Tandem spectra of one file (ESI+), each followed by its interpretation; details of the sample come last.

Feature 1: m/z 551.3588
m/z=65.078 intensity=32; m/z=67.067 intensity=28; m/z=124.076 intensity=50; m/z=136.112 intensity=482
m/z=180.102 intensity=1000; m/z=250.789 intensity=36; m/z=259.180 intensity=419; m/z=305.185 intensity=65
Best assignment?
Candidate ion formulas, none certain: C32H47N4O4+ (84% of fragment height). Fragments with one fitting formula: 136.112 C9H14N+, 124.076 C7H10NO+. It comes off at 349 s.

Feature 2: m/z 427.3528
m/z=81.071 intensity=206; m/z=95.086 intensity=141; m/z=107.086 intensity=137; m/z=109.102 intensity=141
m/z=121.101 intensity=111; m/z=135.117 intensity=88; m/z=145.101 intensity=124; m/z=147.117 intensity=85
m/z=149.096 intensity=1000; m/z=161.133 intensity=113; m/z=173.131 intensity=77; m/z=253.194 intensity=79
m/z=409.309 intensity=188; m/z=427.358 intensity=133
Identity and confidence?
Best ion formula, uncertain: C24H47N2O4+. This ion alone may not settle the call. It comes off at 356 s.
Fragment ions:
- 161.133 C12H17+
- 149.096 C10H13O+
- 147.117 C11H15+
- 145.101 C11H13+
- 135.117 C10H15+
- 121.101 C9H13+
- 109.102 C8H13+
- 107.086 C8H11+
- 95.086 C7H11+
- 81.071 C6H9+

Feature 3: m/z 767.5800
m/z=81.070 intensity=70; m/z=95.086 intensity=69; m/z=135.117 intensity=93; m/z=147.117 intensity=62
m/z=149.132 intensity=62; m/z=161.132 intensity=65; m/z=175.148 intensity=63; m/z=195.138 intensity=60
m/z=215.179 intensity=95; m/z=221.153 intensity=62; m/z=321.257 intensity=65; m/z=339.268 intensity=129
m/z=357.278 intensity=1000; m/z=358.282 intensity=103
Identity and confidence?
[M+H]+ of C48H78O7; a weak lead is CC(CCC(=O)OC1CCC2(C)C(CCC3C2CC(O)C2(C)C(C(C)CCC(=O)O)CCC32)C1)C1CCC2C3CCC4CC(O)CCC4(C)C3CC(O)C12C or something close to it. Likely class: Steroids and steroid derivatives. It comes off at 346 s.
Fragment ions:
- 357.278 C24H37O2+
- 339.268 C24H35O+
- 321.257 C24H33+
- 221.153 C14H21O2+
- 215.179 C16H23+
- 195.138 C12H19O2+
- 175.148 C13H19+
- 161.132 C12H17+
- 149.132 C11H17+
- 147.117 C11H15+
- 135.117 C10H15+
- 95.086 C7H11+
- 81.070 C6H9+

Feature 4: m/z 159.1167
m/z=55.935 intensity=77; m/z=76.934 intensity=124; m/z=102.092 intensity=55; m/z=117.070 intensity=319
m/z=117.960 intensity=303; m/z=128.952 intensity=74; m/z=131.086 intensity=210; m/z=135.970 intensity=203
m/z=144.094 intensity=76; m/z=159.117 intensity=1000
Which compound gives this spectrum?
Best ion formula, uncertain: C12H15+. It comes off at 354 s.

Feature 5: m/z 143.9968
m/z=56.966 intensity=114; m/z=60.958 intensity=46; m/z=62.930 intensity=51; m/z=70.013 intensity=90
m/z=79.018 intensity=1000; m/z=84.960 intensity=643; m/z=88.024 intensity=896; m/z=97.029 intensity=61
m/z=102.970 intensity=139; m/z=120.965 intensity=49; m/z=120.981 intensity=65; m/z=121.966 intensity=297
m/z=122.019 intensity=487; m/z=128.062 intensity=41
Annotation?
Fragments with one fitting formula: 97.029 C5H5O2+, 79.018 C5H3O+. It comes off at 368 s.

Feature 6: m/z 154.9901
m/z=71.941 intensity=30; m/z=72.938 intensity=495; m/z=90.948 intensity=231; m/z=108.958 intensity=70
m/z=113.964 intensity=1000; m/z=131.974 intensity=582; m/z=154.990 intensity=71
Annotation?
Reads as inorganic or metal-containing ion. It comes off at 374 s.

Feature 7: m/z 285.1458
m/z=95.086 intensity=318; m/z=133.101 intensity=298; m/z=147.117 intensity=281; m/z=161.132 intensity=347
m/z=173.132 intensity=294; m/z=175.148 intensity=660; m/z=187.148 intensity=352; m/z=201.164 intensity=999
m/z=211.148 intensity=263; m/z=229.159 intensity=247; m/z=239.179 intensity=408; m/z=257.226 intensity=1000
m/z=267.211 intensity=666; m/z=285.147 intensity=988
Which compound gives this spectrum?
Best ion formula, uncertain: C16H22NaO3+. It comes off at 351 s.
Fragment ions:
- 285.147 precursor
- 211.148 C16H19+
- 201.164 C15H21+
- 187.148 C14H19+
- 175.148 C13H19+
- 173.132 C13H17+
- 161.132 C12H17+
- 147.117 C11H15+
- 133.101 C10H13+
- 95.086 C7H11+

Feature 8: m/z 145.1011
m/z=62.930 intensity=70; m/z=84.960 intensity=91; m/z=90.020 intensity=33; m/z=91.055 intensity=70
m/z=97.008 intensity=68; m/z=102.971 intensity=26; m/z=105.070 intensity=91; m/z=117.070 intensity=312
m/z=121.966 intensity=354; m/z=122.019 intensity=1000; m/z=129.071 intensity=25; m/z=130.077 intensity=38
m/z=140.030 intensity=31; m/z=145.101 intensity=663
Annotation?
Best ion formula, uncertain: C11H13+. May be an in-source fragment. Some main peaks are unassigned, so the spectrum may be mixed. It comes off at 357 s.

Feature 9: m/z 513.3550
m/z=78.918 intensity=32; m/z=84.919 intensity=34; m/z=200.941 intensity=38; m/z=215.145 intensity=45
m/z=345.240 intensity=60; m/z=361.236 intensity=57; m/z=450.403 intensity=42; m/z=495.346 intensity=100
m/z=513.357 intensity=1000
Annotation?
Best ion formula, uncertain: C30H50NaO5+. It comes off at 362 s.
Fragment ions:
- 513.357 precursor
- 495.346 C30H48NaO4+
- 345.240 C20H34NaO3+

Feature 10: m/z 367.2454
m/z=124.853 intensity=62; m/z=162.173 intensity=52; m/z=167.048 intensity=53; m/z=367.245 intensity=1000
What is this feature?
Best ion formula, uncertain: C19H36NaO5+. This ion alone may not settle the call. It comes off at 342 s.

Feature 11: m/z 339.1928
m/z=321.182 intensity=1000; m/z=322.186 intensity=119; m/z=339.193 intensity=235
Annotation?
Best ion formula, uncertain: C20H28NaO3+. It comes off at 354 s.
Fragment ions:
- 339.193 precursor
- 321.182 C20H26NaO2+

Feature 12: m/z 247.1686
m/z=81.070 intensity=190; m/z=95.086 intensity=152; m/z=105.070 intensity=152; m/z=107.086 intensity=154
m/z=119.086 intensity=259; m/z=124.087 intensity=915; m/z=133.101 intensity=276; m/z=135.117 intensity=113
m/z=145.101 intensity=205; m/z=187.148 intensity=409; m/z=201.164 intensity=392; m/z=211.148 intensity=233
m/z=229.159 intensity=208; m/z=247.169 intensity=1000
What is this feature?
Ion formula C16H23O2+; adduct and structure open. It comes off at 343 s.
Fragment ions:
- 247.169 precursor
- 229.159 C16H21O+
- 211.148 C16H19+
- 201.164 C15H21+
- 187.148 C14H19+
- 145.101 C11H13+
- 135.117 C10H15+
- 133.101 C10H13+
- 119.086 C9H11+
- 107.086 C8H11+
- 105.070 C8H9+
- 95.086 C7H11+
- 81.070 C6H9+

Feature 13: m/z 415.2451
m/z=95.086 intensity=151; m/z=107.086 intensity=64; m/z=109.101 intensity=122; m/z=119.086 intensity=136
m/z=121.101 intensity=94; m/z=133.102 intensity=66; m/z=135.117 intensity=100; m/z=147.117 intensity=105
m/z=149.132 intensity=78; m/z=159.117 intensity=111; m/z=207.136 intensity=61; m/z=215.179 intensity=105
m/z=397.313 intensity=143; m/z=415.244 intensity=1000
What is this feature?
Best ion formula, uncertain: C23H36NaO5+. A better scan would help confirm this. It comes off at 366 s.
Fragment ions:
- 415.244 precursor
- 215.179 C16H23+
- 207.136 C11H20NaO2+
- 159.117 C12H15+
- 149.132 C11H17+
- 147.117 C11H15+
- 135.117 C10H15+
- 133.102 C10H13+
- 121.101 C9H13+
- 119.086 C9H11+
- 109.101 C8H13+
- 107.086 C8H11+
- 95.086 C7H11+

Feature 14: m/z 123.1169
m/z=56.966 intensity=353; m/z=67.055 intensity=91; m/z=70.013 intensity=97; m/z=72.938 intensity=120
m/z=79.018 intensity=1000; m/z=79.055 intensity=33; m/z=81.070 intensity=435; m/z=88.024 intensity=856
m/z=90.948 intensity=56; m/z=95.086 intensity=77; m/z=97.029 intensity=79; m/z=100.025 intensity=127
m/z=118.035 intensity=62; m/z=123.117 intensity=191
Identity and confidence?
Ion formula C9H15+; adduct and structure open. Some main peaks are unassigned, so the spectrum may be mixed. It comes off at 358 s.

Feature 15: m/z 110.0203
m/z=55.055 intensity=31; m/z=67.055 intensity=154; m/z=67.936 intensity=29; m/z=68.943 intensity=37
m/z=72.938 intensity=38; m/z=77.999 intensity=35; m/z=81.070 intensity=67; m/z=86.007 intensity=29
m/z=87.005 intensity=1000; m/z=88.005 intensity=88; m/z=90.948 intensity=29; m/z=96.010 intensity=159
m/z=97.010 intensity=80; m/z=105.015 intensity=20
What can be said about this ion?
Unknown. It comes off at 373 s.

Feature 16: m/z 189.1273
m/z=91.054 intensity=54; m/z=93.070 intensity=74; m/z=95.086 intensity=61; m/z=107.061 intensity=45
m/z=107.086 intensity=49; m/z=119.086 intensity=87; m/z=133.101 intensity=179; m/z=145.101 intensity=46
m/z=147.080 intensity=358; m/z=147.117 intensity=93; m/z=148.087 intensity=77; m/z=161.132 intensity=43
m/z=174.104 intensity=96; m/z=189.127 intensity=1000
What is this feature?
Ion formula C13H17O+; adduct and structure open. A better scan would help confirm this. It comes off at 375 s.
Fragment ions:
- 189.127 precursor
- 174.104 C12H14O+•
- 161.132 C12H17+
- 147.117 C11H15+
- 147.080 C10H11O+
- 145.101 C11H13+
- 133.101 C10H13+
- 119.086 C9H11+
- 107.086 C8H11+
- 95.086 C7H11+
- 93.070 C7H9+
- 91.054 C7H7+

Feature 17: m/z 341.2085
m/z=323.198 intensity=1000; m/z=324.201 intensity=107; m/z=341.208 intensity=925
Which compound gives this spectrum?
C20H30NaO3+; most likely C20H30O3 as [M+Na]+. No structure assigned. Likely class: Prenol lipids. It comes off at 372 s.
Fragment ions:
- 341.208 precursor
- 323.198 C20H28NaO2+
Candidates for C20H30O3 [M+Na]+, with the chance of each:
- (Ent-7alpha)-7-Hydroxy-8(14),15-pimaradien-19-oic acid, C=CC1(C)C=C2C(O)CC3C(C)(C(=O)O)CCCC3(C)C2CC1 0.32
- abieta-8,11,13-triene-7,15,18-triol, CC(C)(O)c1ccc2c(c1)C(O)CC1C(C)(CO)CCCC21C 0.05
- something else 0.63

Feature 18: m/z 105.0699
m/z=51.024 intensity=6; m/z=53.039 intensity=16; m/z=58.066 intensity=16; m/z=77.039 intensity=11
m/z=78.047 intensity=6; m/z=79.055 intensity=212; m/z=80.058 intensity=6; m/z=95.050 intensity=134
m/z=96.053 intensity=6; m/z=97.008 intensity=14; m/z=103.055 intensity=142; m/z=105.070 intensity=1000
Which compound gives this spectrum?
Ion formula C8H9+; adduct and structure open. It comes off at 347 s.

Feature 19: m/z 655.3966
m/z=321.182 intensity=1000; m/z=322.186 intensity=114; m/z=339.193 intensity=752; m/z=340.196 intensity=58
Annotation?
Best ion formula, uncertain: C40H56NaO6+. It comes off at 355 s.
Fragment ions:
- 339.193 C20H28NaO3+
- 321.182 C20H26NaO2+

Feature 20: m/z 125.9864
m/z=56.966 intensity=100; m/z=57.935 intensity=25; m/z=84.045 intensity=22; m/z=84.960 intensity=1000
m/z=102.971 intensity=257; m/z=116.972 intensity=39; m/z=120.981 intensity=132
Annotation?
Reads as calcium adduct ion (CaC3H4NO2+). It comes off at 369 s.

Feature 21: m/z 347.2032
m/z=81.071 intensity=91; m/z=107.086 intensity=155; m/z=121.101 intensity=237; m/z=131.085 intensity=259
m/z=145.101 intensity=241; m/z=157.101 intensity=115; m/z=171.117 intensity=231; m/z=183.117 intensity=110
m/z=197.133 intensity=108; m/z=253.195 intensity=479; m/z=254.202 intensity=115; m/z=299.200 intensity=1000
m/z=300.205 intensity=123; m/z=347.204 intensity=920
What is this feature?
Candidate ion formulas, none certain: C21H31O2S+ (77% of fragment height). Under C21H31O2S+: peaks explained: 299.200 C20H27O2+, 253.195 C19H25+, 197.133 C15H17+, 183.117 C14H15+, 171.117 C13H15+, 157.101 C12H13+, 145.101 C11H13+, 131.085 C10H11+, 121.101 C9H13+, 107.086 C8H11+, 81.071 C6H9+. Losses from the precursor: CH4S to 299.200. It comes off at 354 s.

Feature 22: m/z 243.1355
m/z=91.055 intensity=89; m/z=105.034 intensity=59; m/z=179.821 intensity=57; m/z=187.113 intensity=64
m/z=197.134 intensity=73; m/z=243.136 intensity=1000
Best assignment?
Best ion formula, uncertain: C14H20NaO2+. It comes off at 368 s.
Fragment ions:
- 243.136 precursor
- 187.113 C13H15O+
- 105.034 C7H5O+
- 91.055 C7H7+
Candidates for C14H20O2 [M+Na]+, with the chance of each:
- Methyl 7-phenylheptanoate, COC(=O)CCCCCCc1ccccc1 0.12
- Hexyl phenylacetate, CCCCCCOC(=O)Cc1ccccc1 0.06
- 3-Phenylpropyl isovalerate, CC(C)CC(=O)OCCCc1ccccc1 0.05
- something else 0.77

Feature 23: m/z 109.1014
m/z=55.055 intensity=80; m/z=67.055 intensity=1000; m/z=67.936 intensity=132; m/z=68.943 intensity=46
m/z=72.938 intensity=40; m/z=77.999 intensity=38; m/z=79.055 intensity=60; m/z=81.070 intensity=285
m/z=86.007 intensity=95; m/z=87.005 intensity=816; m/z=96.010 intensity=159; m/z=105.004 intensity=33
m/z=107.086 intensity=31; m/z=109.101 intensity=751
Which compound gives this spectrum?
Ion formula C8H13+; adduct and structure open. A better scan would help confirm this. It comes off at 358 s.
Fragment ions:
- 109.101 precursor
- 81.070 C6H9+
- 79.055 C6H7+
- 67.055 C5H7+
- 55.055 C4H7+

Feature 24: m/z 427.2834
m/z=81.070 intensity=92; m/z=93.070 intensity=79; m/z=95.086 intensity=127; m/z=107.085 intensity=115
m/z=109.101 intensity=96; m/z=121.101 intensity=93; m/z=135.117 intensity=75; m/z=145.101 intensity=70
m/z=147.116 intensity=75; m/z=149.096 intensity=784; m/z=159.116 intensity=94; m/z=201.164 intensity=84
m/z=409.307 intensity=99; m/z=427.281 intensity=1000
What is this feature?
Candidate ion formulas, none certain: C27H39O4+ (78% of fragment height). Under C27H39O4+: peaks explained: 201.164 C15H21+, 159.116 C12H15+, 149.096 C10H13O+, 147.116 C11H15+, 145.101 C11H13+, 135.117 C10H15+, 121.101 C9H13+, 109.101 C8H13+, 107.085 C8H11+, 95.086 C7H11+, 93.070 C7H9+, 81.070 C6H9+. It comes off at 359 s.

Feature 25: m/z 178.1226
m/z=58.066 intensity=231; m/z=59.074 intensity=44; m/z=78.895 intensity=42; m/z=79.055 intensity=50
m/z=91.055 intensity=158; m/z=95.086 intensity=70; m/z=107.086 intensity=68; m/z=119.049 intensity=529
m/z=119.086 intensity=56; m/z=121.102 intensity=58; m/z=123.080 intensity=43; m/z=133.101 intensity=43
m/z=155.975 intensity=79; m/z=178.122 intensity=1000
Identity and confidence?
C11H16NO+; most likely C11H16NO as [M]+. No structure assigned. It comes off at 370 s.
Fragment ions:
- 178.122 precursor
- 133.101 C10H13+
- 123.080 C8H11O+
- 121.102 C9H13+
- 119.086 C9H11+
- 119.049 C8H7O+
- 107.086 C8H11+
- 95.086 C7H11+
- 91.055 C7H7+
- 79.055 C6H7+
- 58.066 C3H8N+
Candidates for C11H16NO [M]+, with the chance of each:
- (2-formylphenyl)methyl-trimethylazanium, C[N+](C)(C)Cc1ccccc1C=O 0.35
- trimethyl(phenacyl)azanium, C[N+](C)(C)CC(=O)c1ccccc1 0.14
- (3-formylphenyl)methyl-trimethylazanium, C[N+](C)(C)Cc1cccc(C=O)c1 0.12
- (4-formylphenyl)methyl-trimethylazanium, C[N+](C)(C)Cc1ccc(C=O)cc1 0.10
- something else 0.29

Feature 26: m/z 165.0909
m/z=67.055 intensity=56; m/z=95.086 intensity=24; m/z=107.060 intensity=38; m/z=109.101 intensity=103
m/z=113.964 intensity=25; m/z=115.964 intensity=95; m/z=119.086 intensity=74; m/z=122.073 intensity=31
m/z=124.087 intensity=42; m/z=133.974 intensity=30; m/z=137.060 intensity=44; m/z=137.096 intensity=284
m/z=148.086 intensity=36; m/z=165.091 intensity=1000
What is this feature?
[M+H]+ of C10H12O2; a weak lead is Duroquinone, CC1=C(C)C(=O)C(C)=C(C)C1=O or something close to it. It comes off at 369 s.
Fragment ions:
- 165.091 precursor
- 137.096 C9H13O+
- 137.060 C8H9O2+
- 122.073 C8H10O+•
- 119.086 C9H11+
- 109.101 C8H13+
- 95.086 C7H11+
- 67.055 C5H7+
Candidates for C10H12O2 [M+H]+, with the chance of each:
- Duroquinone, CC1=C(C)C(=O)C(C)=C(C)C1=O 0.31
- CC1=C2CCC(C)C=C2OC1=O 0.06
- something else 0.63

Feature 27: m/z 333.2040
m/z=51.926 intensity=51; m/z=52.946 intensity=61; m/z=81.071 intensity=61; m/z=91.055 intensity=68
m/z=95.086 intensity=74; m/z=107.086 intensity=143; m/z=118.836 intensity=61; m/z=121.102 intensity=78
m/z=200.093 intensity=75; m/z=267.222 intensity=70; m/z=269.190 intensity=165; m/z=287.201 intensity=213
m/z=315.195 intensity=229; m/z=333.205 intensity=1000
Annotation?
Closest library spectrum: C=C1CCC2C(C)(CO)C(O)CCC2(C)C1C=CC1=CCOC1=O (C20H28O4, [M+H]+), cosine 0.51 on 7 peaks; too weak to name it. Fragments with one fitting formula: 121.102 C9H13+, 107.086 C8H11+, 95.086 C7H11+. It comes off at 366 s.

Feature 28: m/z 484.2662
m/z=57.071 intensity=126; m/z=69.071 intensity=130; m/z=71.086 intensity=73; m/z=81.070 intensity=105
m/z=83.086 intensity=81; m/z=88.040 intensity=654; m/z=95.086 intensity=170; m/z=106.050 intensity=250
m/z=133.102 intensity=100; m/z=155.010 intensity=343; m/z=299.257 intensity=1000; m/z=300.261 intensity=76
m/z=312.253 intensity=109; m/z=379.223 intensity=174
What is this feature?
Tentatively the lipid LPS 15:0 (C21H42NO9P, [M+H]+). It comes off at 343 s.
Fragment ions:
- 312.253 C18H34NO3+
- 299.257 C18H35O3+
- 155.010 C3H8O5P+
- 133.102 C10H13+
- 106.050 C3H8NO3+
- 95.086 C7H11+
- 88.040 C3H6NO2+
- 83.086 C6H11+
- 81.070 C6H9+
- 71.086 C5H11+
- 69.071 C5H9+
- 57.071 C4H9+

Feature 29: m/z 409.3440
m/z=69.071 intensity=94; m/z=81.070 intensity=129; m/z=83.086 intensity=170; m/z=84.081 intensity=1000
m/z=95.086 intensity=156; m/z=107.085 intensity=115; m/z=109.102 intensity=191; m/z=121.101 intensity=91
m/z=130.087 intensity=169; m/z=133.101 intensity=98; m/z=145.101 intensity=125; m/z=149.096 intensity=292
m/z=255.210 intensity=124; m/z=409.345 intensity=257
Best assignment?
Tentatively the lipid FA 18:2 amide of lysine (C24H44N2O3, [M+H]+). It comes off at 356 s.
Fragment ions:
- 409.345 precursor
- 149.096 C10H13O+
- 145.101 C11H13+
- 133.101 C10H13+
- 130.087 C6H12NO2+
- 121.101 C9H13+
- 109.102 C8H13+
- 107.085 C8H11+
- 95.086 C7H11+
- 84.081 C5H10N+
- 83.086 C6H11+
- 81.070 C6H9+
- 69.071 C5H9+

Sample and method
Species: Rattus norvegicus
Instrument: Q Exactive
Preparation in this study: Feces extracted in 50% methanol with bead homogenization, lyophilized, resuspended in 50% MeOH with sulfadimethoxine. Plasma extracted in 80% methanol. Vanquish UHPLC, Kinetex C18 column, Q Exactive, positive mode.
Treatment: prebiotic diet (GOS and polydextrose)
Latitude and longitude as deposited: 42.06 N, 87.67 W
Method: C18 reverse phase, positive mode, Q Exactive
Strain: Sprague Dawley
Time: time point 2
Extract: methanol-water methanol-water (1:1)
Material: feces
Data set: ONR Primary - Stool and Plasma
